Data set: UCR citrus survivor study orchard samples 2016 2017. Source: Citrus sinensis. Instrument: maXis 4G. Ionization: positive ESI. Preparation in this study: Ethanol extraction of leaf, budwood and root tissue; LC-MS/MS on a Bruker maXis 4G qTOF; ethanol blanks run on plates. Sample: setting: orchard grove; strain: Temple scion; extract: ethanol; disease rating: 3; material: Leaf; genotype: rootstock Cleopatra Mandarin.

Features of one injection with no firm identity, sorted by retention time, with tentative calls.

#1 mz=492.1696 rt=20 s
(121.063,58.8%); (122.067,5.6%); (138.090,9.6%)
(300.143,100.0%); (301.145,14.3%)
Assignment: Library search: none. No formula scored well. By mass alone: 138.090 C8H12NO+.

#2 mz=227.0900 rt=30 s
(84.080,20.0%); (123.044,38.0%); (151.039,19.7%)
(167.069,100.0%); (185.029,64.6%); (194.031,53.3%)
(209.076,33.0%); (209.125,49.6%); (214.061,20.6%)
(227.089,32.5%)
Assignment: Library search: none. No formula scored well. Precursor loses C2H4O2 to 167.069. By mass alone: 84.080 C5H10N+.

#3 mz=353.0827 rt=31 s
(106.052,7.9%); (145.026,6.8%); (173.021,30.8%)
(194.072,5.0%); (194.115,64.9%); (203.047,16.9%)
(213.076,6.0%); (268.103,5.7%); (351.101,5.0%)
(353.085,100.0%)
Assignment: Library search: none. No formula scored well. Precursor loses C6H12O6 to 173.021.
